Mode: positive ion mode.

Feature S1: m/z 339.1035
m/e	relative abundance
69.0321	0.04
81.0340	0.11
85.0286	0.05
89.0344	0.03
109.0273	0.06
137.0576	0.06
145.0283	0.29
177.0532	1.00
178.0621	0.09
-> Ion C16H19O8+, likely [M+H-H2O]+ of C16H20O9; structure open. This scan alone may not settle the call. Estimated probability 0.73. Retention 424 s.
Peak assignments: 177.0532 = C10H9O3+; 145.0283 = C9H5O2+; 109.0273 = C6H5O2+; 85.0286 = C4H5O2+; 81.0340 = C5H5O+; 69.0321 = C4H5O+
Possible structures for C16H20O9 [M+H-H2O]+ (probability): HY-N2723, COc1cc(C=CC(=O)OCC2OC(O)C(O)C(O)C2O)ccc1O 17%; Feruloyl Hexoside, COc1cc(C=CC(=O)OC2OC(CO)C(O)C(O)C2O)ccc1O 13%; something else 70%

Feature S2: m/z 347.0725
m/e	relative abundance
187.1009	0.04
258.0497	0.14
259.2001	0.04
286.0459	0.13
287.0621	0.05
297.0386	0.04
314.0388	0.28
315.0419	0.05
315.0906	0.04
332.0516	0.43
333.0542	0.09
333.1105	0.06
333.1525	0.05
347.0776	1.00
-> Best ion formula, uncertain: C17H15O8+. Estimated probability 0.79. Retention 468 s.
Peak assignments: 347.0776 = precursor; 297.0386 = C16H9O6+ (CH6O2 lost)

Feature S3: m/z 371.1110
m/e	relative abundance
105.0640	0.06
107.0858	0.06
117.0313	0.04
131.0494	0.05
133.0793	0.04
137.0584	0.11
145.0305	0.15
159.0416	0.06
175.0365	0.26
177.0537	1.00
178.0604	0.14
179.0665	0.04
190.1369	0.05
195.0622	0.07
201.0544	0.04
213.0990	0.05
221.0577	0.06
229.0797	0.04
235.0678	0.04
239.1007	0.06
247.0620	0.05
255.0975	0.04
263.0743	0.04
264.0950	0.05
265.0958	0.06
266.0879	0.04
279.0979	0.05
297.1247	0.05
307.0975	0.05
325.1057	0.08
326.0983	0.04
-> Best ion formula, uncertain: C20H19O7+. This ion alone may not settle the call. Estimated probability 0.72. Retention 448 s.
Peak assignments: 325.1057 = C19H17O5+ (CH2O2 lost); 307.0975 = C19H15O4+ (CH2O2 + H2O lost); 247.0620 = C13H11O5+; 221.0577 = C15H9O2+; 201.0544 = C12H9O3+; 177.0537 = C10H9O3+; 137.0584 = C8H9O2+; 131.0494 = C9H7O+; 107.0858 = C8H11+

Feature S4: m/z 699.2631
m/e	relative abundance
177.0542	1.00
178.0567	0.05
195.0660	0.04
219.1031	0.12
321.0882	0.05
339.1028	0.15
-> [M+H]+ of C36H42O14; a weak lead is COc1cc(C=CC(=O)OCC2OC(Oc3ccc(CC4COC(c5ccc(O)c(OC)c5)C4CO)cc3OC)C(O)C(O)C2O)ccc1O or something close to it. Likely class: Lignan glycosides. Estimated probability 0.52. Retention 491 s.
Peak assignments: 339.1028 = C23H15O3+; 321.0882 = C23H13O2+; 219.1031 = C13H15O3+; 195.0660 = C10H11O4+; 177.0542 = C10H9O3+
Possible structures for C36H42O14 [M+H]+ (probability): COc1cc(C=CC(=O)OCC2OC(OCC3C(Cc4ccc(O)c(OC)c4)COC3c3ccc(O)c(OC)c3)C(O)C(O)C2O)ccc1O 10%; COc1cc(C=CC(=O)OCC2OC(OCC3C(CO)Cc4cc(OC)c(O)cc4C3c3ccc(O)c(OC)c3)C(O)C(O)C2O)ccc1O (in silico) 7%; COc1cc(C=CC(=O)OCC2OC(Oc3ccc(CC4COC(c5ccc(O)c(OC)c5)C4CO)cc3OC)C(O)C(O)C2O)ccc1O 5%; something else 78%

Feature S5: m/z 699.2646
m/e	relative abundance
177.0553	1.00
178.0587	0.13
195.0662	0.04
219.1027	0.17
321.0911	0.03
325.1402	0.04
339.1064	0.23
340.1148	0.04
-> [M+H]+ of C36H42O14; a weak lead is COc1cc(C=CC(=O)OCC2OC(Oc3ccc(CC4COC(c5ccc(O)c(OC)c5)C4CO)cc3OC)C(O)C(O)C2O)ccc1O or something close to it. Likely class: Lignan glycosides. Estimated probability 0.52. Retention 494 s.
Peak assignments: 339.1064 = C16H19O8+; 219.1027 = C13H15O3+; 177.0553 = C10H9O3+
Possible structures for C36H42O14 [M+H]+ (probability): COc1cc(C=CC(=O)OCC2OC(OCC3C(Cc4ccc(O)c(OC)c4)COC3c3ccc(O)c(OC)c3)C(O)C(O)C2O)ccc1O 10%; COc1cc(C=CC(=O)OCC2OC(OCC3C(CO)Cc4cc(OC)c(O)cc4C3c3ccc(O)c(OC)c3)C(O)C(O)C2O)ccc1O (in silico) 7%; COc1cc(C=CC(=O)OCC2OC(Oc3ccc(CC4COC(c5ccc(O)c(OC)c5)C4CO)cc3OC)C(O)C(O)C2O)ccc1O 5%; something else 78%

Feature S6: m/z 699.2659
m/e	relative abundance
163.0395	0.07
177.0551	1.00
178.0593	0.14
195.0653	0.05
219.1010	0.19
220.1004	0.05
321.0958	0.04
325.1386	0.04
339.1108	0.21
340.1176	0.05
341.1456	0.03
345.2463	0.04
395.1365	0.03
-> [M+H]+ of C36H42O14; a weak lead is COc1cc(C=CC(=O)OCC2OC(Oc3ccc(CC4COC(c5ccc(O)c(OC)c5)C4CO)cc3OC)C(O)C(O)C2O)ccc1O or something close to it. Estimated probability 0.52. Retention 491 s.
Peak assignments: 339.1108 = C16H19O8+; 219.1010 = C13H15O3+; 195.0653 = C10H11O4+; 177.0551 = C10H9O3+; 163.0395 = C9H7O3+
Possible structures for C36H42O14 [M+H]+ (probability): COc1cc(C=CC(=O)OCC2OC(OCC3C(Cc4ccc(O)c(OC)c4)COC3c3ccc(O)c(OC)c3)C(O)C(O)C2O)ccc1O 10%; COc1cc(C=CC(=O)OCC2OC(OCC3C(CO)Cc4cc(OC)c(O)cc4C3c3ccc(O)c(OC)c3)C(O)C(O)C2O)ccc1O (in silico) 7%; COc1cc(C=CC(=O)OCC2OC(Oc3ccc(CC4COC(c5ccc(O)c(OC)c5)C4CO)cc3OC)C(O)C(O)C2O)ccc1O 5%; something else 78%

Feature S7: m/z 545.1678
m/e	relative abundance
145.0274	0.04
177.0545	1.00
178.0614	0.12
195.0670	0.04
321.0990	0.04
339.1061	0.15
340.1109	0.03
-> Likely 4,5-Diferuloylquinic acid, COc1cc(C=CC(=O)OC2CC(O)(C(=O)O)CC(O)C2OC(=O)C=Cc2ccc(O)c(OC)c2)ccc1O or a close isomer (C27H28O12, [M+H]+). Likely class: Organooxygen compounds. Estimated probability 0.80. Retention 421 s.
Peak assignments: 339.1061 = C16H19O8+; 177.0545 = C10H9O3+; 145.0274 = C9H5O2+

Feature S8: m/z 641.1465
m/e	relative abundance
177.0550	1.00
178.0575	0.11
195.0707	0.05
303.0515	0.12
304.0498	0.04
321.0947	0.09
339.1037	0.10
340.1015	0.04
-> [M+H]+ of C31H28O15; a weak lead is Quercetin-3-O-(6"-feruloyl)-.beta.-galactopyranoside, COc1cc(C=CC(=O)OCC2OC(Oc3c(-c4ccc(O)c(O)c4)oc4cc(O)cc(O)c4c3=O)C(O)C(O)C2O)ccc1O or something close to it. This scan alone may not settle the call. Estimated probability 0.51. Retention 467 s.
Peak assignments: 321.0947 = C16H17O7+; 303.0515 = C15H11O7+; 177.0550 = C10H9O3+
Possible structures for C31H28O15 [M+H]+ (probability): Quercetin-3-O-(6"-feruloyl)-.beta.-galactopyranoside, COc1cc(C=CC(=O)OCC2OC(Oc3c(-c4ccc(O)c(O)c4)oc4cc(O)cc(O)c4c3=O)C(O)C(O)C2O)ccc1O 14%; something else 86%

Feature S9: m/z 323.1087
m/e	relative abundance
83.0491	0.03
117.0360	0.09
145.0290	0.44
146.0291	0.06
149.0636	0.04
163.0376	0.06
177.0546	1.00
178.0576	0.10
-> [M+H-H2O]+ of C16H20O8; a weak lead is COc1cc(C=CC(=O)OC2C(C)OC(O)C(O)C2O)ccc1O or something close to it. Likely class: Cinnamic acids and derivatives. Estimated probability 0.52. Retention 490 s.
Peak assignments: 177.0546 = C10H9O3+; 163.0376 = C9H7O3+; 145.0290 = C9H5O2+
Possible structures for C16H20O8 [M+H-H2O]+ (probability): COc1cc(C=CC(=O)OC2C(C)OC(O)C(O)C2O)ccc1O 40%; COc1cc(C=CC(=O)OC2C(O)C(C)OC(O)C2O)ccc1O 6%; COc1cc(C=CC(=O)OC2C(O)OC(C)C(O)C2O)ccc1O 6%; something else 48%

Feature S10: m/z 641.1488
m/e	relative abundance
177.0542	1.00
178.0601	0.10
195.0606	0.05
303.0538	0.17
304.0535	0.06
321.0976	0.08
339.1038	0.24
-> [M+H]+ of C31H28O15; a weak lead is Quercetin-3-O-(6"-feruloyl)-.beta.-galactopyranoside, COc1cc(C=CC(=O)OCC2OC(Oc3c(-c4ccc(O)c(O)c4)oc4cc(O)cc(O)c4c3=O)C(O)C(O)C2O)ccc1O or something close to it. This scan alone may not settle the call. Estimated probability 0.51. Retention 466 s.
Peak assignments: 321.0976 = C16H17O7+; 303.0538 = C8H15O12+; 177.0542 = C10H9O3+
Possible structures for C31H28O15 [M+H]+ (probability): Quercetin-3-O-(6"-feruloyl)-.beta.-galactopyranoside, COc1cc(C=CC(=O)OCC2OC(Oc3c(-c4ccc(O)c(O)c4)oc4cc(O)cc(O)c4c3=O)C(O)C(O)C2O)ccc1O 14%; something else 86%

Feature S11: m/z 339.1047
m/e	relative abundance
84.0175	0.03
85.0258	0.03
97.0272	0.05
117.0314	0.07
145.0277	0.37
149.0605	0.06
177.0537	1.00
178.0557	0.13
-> [M+H-H2O]+ of C16H20O9; a weak lead is HY-N2723, COc1cc(C=CC(=O)OCC2OC(O)C(O)C(O)C2O)ccc1O or something close to it. Estimated probability 0.51. Retention 462 s.
Peak assignments: 177.0537 = C10H9O3+; 149.0605 = C9H9O2+; 145.0277 = C9H5O2+; 97.0272 = C5H5O2+
Possible structures for C16H20O9 [M+H-H2O]+ (probability): HY-N2723, COc1cc(C=CC(=O)OCC2OC(O)C(O)C(O)C2O)ccc1O 10%; Feruloyl Hexoside, COc1cc(C=CC(=O)OC2OC(CO)C(O)C(O)C2O)ccc1O 10%; something else 80%

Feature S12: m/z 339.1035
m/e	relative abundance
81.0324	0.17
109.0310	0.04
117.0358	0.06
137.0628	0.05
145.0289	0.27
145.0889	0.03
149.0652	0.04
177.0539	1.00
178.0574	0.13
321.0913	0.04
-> Ion C16H19O8+, likely [M+H-H2O]+ of C16H20O9; structure open. Likely class: Cinnamic acids and derivatives. This scan alone may not settle the call. Estimated probability 0.74. Retention 423 s.
Peak assignments: 177.0539 = C10H9O3+; 145.0289 = C9H5O2+; 81.0324 = C5H5O+
Possible structures for C16H20O9 [M+H-H2O]+ (probability): HY-N2723, COc1cc(C=CC(=O)OCC2OC(O)C(O)C(O)C2O)ccc1O 17%; Feruloyl Hexoside, COc1cc(C=CC(=O)OC2OC(CO)C(O)C(O)C2O)ccc1O 13%; something else 70%

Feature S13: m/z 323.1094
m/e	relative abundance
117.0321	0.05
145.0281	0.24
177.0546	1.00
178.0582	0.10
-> [M+H-H2O]+ of C16H20O8; a weak lead is COc1cc(C=CC(=O)OC2C(C)OC(O)C(O)C2O)ccc1O or something close to it. This scan alone may not settle the call. Estimated probability 0.51. Retention 513 s.
Peak assignments: 177.0546 = C10H9O3+; 145.0281 = C9H5O2+; 117.0321 = C8H5O+
Possible structures for C16H20O8 [M+H-H2O]+ (probability): COc1cc(C=CC(=O)OC2C(C)OC(O)C(O)C2O)ccc1O 36%; COc1cc(C=CC(=O)OC2C(O)C(C)OC(O)C2O)ccc1O 6%; COc1cc(C=CC(=O)OC2C(O)OC(C)C(O)C2O)ccc1O 5%; something else 53%

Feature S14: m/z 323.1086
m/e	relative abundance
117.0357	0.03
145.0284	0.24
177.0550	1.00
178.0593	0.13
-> [M+H-H2O]+ of C16H20O8; a weak lead is COc1cc(C=CC(=O)OC2C(C)OC(O)C(O)C2O)ccc1O or something close to it. Estimated probability 0.52. Retention 512 s.
Peak assignments: 177.0550 = C10H9O3+; 145.0284 = C9H5O2+
Possible structures for C16H20O8 [M+H-H2O]+ (probability): COc1cc(C=CC(=O)OC2C(C)OC(O)C(O)C2O)ccc1O 40%; COc1cc(C=CC(=O)OC2C(O)C(C)OC(O)C2O)ccc1O 6%; COc1cc(C=CC(=O)OC2C(O)OC(C)C(O)C2O)ccc1O 6%; something else 48%

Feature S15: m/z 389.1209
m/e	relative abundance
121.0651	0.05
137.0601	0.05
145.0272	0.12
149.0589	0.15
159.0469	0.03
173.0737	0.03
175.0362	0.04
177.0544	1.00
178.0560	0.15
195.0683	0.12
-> Best ion formula, uncertain: C20H21O8+. Estimated probability 0.74. Retention 447 s.
Peak assignments: 177.0544 = C10H9O3+; 149.0589 = C9H9O2+; 145.0272 = C9H5O2+; 137.0601 = C8H9O2+; 121.0651 = C8H9O+

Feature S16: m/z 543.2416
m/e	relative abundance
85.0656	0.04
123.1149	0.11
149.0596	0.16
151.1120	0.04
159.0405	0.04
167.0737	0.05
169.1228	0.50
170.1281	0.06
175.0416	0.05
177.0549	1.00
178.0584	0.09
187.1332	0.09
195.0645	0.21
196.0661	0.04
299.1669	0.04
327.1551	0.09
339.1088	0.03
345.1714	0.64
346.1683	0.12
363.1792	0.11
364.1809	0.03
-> Ion formula C26H39O12+; adduct and structure open. This scan alone may not settle the call. Estimated probability 0.97. Retention 503 s.
Peak assignments: 363.1792 = C20H27O6+; 195.0645 = C10H11O4+; 187.1332 = C10H19O3+; 177.0549 = C10H9O3+; 169.1228 = C10H17O2+; 151.1120 = C10H15O+; 149.0596 = C9H9O2+; 123.1149 = C9H15+; 85.0656 = C5H9O+
Possible structures for C26H38O12 [M+H]+ (probability): CC(=CCCC(C)CCO)C(=O)OCC1=CCC2C(C(=O)O)=COC(OC3OC(CO)C(O)C(O)C3O)C12 10%; C=CC1C(OC2OC(CO)C(O)C(O)C2O)OC=C2C(=O)OC(OC(=O)C(C)CCCC(C)=CCO)CC21 4%; something else 86%

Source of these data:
Organism or sample type: Eremophila platycalyx
Mass spectrometer: micrOTOF-Q II
Study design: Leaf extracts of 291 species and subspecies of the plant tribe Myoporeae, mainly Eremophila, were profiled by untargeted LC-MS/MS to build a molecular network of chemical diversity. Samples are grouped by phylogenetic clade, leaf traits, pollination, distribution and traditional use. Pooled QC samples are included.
Material: leaf extract
Setting: eremean
Phylogenetic clade: h11
Dataset: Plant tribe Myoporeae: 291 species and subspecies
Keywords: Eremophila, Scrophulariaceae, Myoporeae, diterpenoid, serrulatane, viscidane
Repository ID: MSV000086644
